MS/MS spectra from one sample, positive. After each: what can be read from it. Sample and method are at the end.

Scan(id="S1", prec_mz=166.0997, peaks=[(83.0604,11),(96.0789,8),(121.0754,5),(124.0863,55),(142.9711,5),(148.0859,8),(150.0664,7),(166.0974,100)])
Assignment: Peaks explained: 148.0859 C8H10N3+, 124.0863 C6H10N3+, 83.0604 C4H7N2+. Likely formula C8H11N3O ([M+H]+, ion C8H12N3O+). RT 474 s.
Structure candidates for C8H11N3O [M+H]+, most likely first: N-(2,4-diaminophenyl)acetamide, CC(=O)Nc1ccc(N)cc1N: 0.06; CC(=O)Nc1ccc(C)c(N)n1 (in silico): 0.05; CC(=O)Nc1nc(N)ccc1C (in silico): 0.04; CC(=O)Nc1cc(C)cc(N)n1 (in silico): 0.04; other: 0.81

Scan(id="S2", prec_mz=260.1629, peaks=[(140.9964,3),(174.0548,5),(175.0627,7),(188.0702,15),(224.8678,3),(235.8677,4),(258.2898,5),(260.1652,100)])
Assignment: Main product ions: 188.0702 C11H10NO2+, 174.0548 C10H8NO2+. [M+H]+ of C16H21NO2, probably 2-heptyl-3-hydroxy-4(1H)-Quinolone, CCCCCCCc1nc2ccccc2c(O)c1O. RT 476 s.
Structure candidates for C16H21NO2 [M+H]+, most likely first: 2-heptyl-3-hydroxy-4(1H)-Quinolone, CCCCCCCc1nc2ccccc2c(O)c1O: 0.71; other: 0.29

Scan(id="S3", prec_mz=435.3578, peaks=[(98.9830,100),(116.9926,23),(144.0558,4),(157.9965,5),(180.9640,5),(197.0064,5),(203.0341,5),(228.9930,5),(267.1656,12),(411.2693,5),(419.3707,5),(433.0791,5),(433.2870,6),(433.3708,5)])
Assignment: Likely Tris(2-ethylhexyl)phosphate, CCCCC(CC)COP(=O)(OCC(CC)CCCC)OCC(CC)CCCC or a close isomer (C24H51O4P, [M+H]+). Likely class: Organic phosphoric acids and derivatives. This scan alone may not settle the call. RT 478 s.
Structure candidates for C24H51O4P [M+H]+, most likely first: Tris(2-ethylhexyl)phosphate, CCCCC(CC)COP(=O)(OCC(CC)CCCC)OCC(CC)CCCC: 0.35; other: 0.65

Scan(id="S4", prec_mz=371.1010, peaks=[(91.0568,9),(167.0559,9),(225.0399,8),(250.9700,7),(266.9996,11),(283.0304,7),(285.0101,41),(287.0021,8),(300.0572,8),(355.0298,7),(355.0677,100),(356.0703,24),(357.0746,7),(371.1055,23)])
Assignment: Reads as siloxane background ion. RT 486 s.

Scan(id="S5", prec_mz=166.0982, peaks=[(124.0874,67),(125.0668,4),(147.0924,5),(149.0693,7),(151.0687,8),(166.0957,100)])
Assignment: Losses from the precursor: C2H2O to 124.0874. Tentative composition C8H12N3O+. This scan alone may not settle the call. RT 494 s.
Structure candidates for C8H11N3O [M+H]+, most likely first: CC(=O)Nc1cnc(C)nc1C (in silico): 0.05; N-(2,5-dimethylpyrimidin-4-yl)acetamide, CC(=O)Nc1nc(C)ncc1C (in silico): 0.04; N-(4,6-dimethylpyrimidin-2-yl)acetamide, CC(=O)Nc1nc(C)cc(C)n1: 0.04; 1-(4,6-dimethyl-1,3,5-triazin-2-yl)propan-2-one, CC(=O)Cc1nc(C)nc(C)n1: 0.04; other: 0.83

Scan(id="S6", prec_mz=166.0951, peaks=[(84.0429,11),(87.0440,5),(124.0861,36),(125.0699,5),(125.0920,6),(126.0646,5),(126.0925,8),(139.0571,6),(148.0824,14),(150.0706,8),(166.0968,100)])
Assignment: Low-mass fragments fit 124.0861 C6H10N3+, 87.0440 C4H7O2+. RT 495 s.

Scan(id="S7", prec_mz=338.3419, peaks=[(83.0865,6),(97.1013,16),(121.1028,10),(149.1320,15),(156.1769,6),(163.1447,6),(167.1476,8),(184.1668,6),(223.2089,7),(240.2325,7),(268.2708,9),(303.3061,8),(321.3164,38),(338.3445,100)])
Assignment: Losses from the precursor: NH3 to 321.3164. Formula candidates: C22H44NO+, score 0.65. If right, neutral C22H43NO, [M+H]+. Under C22H44NO+: fragments: 321.3164 C22H41O+, 240.2325 C15H30NO+, 149.1320 C11H17+, 97.1013 C7H13+. RT 499 s.

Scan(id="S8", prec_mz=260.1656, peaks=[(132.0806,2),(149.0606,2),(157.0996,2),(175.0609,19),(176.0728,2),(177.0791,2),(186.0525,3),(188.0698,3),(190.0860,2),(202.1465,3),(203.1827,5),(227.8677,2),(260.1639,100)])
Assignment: The ion is C16H22NO2+. This scan alone may not settle the call. RT 501 s.

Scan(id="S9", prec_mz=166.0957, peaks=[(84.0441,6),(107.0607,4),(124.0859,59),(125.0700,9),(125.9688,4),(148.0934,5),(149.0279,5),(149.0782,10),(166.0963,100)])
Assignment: Losses from the precursor: C2H2O to 124.0859. Assigned ions: 125.0700 C6H9N2O+, 124.0859 C6H10N3+, 84.0441 C4H6NO+. Likely formula C8H11N3O ([M+H]+, ion C8H12N3O+). RT 503 s.
Structure candidates for C8H11N3O [M+H]+, most likely first: CC(=O)Nc1ccc(C)c(N)n1 (in silico): 0.08; CC(=O)Nc1cc(C)cc(N)n1 (in silico): 0.04; CC(=O)Nc1nc(N)ccc1C (in silico): 0.03; other: 0.85

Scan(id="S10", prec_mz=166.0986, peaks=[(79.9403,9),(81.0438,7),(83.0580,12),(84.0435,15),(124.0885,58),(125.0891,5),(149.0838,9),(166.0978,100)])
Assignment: Losses from the precursor: C2H2O to 124.0885. Peaks explained: 84.0435 C4H6NO+, 81.0438 C4H5N2+. Likely formula C8H11N3O ([M+H]+, ion C8H12N3O+). RT 507 s.

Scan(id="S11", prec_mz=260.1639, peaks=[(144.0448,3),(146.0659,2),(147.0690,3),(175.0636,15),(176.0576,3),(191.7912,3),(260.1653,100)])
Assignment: The ion is C16H22NO2+. This scan alone may not settle the call. RT 509 s.

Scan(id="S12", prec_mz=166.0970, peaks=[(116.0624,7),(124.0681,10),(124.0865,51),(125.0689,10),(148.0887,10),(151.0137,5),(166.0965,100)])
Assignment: Losses from the precursor: C2H2O to 124.0865. Likely formula C8H11N3O ([M+H]+, ion C8H12N3O+). This scan alone may not settle the call. RT 511 s.

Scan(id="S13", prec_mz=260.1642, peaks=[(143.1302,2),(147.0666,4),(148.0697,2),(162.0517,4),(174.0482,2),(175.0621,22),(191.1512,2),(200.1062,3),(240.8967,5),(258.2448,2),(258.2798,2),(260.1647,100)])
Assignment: Tentatively 2-heptyl-3-hydroxy-4(1H)-Quinolone, CCCCCCCc1nc2ccccc2c(O)c1O (C16H21NO2, [M+H]+). RT 511 s.
Structure candidates for C16H21NO2 [M+H]+, most likely first: 2-heptyl-3-hydroxy-4(1H)-Quinolone, CCCCCCCc1nc2ccccc2c(O)c1O: 0.65; other: 0.35

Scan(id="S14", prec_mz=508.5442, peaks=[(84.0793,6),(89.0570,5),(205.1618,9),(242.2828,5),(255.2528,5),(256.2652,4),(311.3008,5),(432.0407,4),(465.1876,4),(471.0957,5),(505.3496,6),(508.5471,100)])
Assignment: Tentative composition C34H70NO+. This scan alone may not settle the call. RT 516 s.

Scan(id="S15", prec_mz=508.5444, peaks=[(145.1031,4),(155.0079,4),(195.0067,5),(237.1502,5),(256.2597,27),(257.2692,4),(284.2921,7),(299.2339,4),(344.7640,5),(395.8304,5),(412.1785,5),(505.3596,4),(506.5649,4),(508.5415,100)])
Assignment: Tentative composition C34H70NO+. This scan alone may not settle the call. RT 518 s.

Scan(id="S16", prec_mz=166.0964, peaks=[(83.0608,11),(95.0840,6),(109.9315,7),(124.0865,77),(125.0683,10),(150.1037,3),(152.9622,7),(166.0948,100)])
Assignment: Losses from the precursor: C2H2O to 124.0865. Low-mass fragments fit 83.0608 C4H7N2+. RT 521 s.

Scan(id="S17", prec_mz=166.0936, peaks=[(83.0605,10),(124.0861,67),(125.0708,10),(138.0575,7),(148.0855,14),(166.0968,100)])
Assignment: Low-mass fragments fit 124.0861 C6H10N3+, 83.0605 C4H7N2+. RT 525 s.

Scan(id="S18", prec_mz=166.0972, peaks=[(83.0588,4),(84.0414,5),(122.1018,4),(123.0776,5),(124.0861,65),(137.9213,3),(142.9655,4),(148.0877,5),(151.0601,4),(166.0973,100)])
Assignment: Losses from the precursor: C2H2O to 124.0861. Likely formula C8H11N3O ([M+H]+, ion C8H12N3O+). This scan alone may not settle the call. RT 530 s.

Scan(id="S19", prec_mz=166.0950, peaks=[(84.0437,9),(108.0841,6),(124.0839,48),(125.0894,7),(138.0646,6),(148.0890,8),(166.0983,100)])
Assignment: Losses from the precursor: C2H4 to 138.0646, C2H2O to 124.0839. Low-mass fragments fit 84.0437 C4H6NO+. Possible markers: 84.0437 (glutamate or glutamine fragment). RT 531 s.

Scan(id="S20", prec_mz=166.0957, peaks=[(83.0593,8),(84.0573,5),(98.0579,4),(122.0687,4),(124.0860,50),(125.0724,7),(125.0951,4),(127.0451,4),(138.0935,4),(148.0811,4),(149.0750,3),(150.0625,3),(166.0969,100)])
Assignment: Losses from the precursor: C2H2O to 124.0860. Low-mass fragments fit 124.0860 C6H10N3+. RT 533 s.

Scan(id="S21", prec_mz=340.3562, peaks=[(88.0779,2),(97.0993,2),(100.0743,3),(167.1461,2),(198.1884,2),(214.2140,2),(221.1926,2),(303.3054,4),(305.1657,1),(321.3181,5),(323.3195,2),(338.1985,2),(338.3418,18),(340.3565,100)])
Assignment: The ion is C22H46NO+. This scan alone may not settle the call. RT 535 s.

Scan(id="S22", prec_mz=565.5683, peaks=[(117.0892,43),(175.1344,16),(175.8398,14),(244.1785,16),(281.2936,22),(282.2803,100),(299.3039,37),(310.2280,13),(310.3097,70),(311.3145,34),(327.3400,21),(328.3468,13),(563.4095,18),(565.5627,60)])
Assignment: The ion is C36H73N2O2+. This scan alone may not settle the call. RT 535 s.

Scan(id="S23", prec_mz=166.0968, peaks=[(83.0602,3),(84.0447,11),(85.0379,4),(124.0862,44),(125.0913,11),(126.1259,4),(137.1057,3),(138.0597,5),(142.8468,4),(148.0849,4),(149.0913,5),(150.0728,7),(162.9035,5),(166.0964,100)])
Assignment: Losses from the precursor: C2H2O to 124.0862. Likely formula C8H11N3O ([M+H]+, ion C8H12N3O+). Likely class: Organonitrogen compounds. This scan alone may not settle the call. RT 536 s.

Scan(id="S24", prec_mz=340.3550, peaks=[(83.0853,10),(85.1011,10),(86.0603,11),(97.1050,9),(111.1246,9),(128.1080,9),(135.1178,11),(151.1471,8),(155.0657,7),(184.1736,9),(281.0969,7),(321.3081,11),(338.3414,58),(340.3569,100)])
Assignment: Tentative composition C22H46NO+. This scan alone may not settle the call. RT 536 s.

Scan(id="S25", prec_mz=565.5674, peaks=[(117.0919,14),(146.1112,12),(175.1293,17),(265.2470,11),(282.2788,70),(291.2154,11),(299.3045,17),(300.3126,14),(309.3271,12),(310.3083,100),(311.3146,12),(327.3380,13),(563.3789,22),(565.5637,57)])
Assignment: Fragment formulas: 310.3083 C20H40NO+, 299.3045 C18H39N2O+, 282.2788 C18H36NO+. Tentative composition C36H73N2O2+. RT 536 s.
Structure candidates for C36H72N2O2 [M+H]+, most likely first: N-[2-(hexadecanoylamino)ethyl]octadecanamide, CCCCCCCCCCCCCCCCCC(=O)NCCNC(=O)CCCCCCCCCCCCCCC: 0.29; N-[4-(hexadecanoylamino)butyl]hexadecanamide, CCCCCCCCCCCCCCCC(=O)NCCCCNC(=O)CCCCCCCCCCCCCCC: 0.09; other: 0.62

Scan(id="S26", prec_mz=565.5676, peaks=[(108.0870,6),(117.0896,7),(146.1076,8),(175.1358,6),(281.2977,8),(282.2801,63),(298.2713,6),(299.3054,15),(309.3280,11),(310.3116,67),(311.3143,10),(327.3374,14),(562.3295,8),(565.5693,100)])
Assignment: Likely N-[2-(hexadecanoylamino)ethyl]octadecanamide, CCCCCCCCCCCCCCCCCC(=O)NCCNC(=O)CCCCCCCCCCCCCCC or a close isomer (C36H72N2O2, [M+H]+). Likely class: Fatty Acyls. This scan alone may not settle the call. RT 537 s.
Structure candidates for C36H72N2O2 [M+H]+, most likely first: N-[2-(hexadecanoylamino)ethyl]octadecanamide, CCCCCCCCCCCCCCCCCC(=O)NCCNC(=O)CCCCCCCCCCCCCCC: 0.74; other: 0.26

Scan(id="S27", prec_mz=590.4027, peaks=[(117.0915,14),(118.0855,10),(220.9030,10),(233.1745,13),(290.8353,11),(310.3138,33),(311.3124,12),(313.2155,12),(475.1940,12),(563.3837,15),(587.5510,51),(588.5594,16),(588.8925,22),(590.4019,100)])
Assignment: Tentative composition C32H57NNaO7+. Another ion of the same compound would help confirm this. RT 537 s.

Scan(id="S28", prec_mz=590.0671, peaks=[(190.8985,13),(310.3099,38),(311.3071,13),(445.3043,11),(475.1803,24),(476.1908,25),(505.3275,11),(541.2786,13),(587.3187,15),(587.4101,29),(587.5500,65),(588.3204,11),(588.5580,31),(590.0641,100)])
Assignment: Reads as inorganic or metal-containing ion. This scan alone may not settle the call. RT 539 s.

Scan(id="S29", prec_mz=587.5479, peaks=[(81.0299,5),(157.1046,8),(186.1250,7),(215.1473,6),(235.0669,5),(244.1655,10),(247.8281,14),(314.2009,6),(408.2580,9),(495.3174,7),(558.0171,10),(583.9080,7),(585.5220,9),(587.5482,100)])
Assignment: Tentative composition C36H72N2NaO2+. Another ion of the same compound would help confirm this. RT 540 s.

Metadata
Mass spectrometer: maXis
Study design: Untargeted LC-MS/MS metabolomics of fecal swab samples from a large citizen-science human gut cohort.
Run type: blank
Study: AmericanGut3K dataset
MassIVE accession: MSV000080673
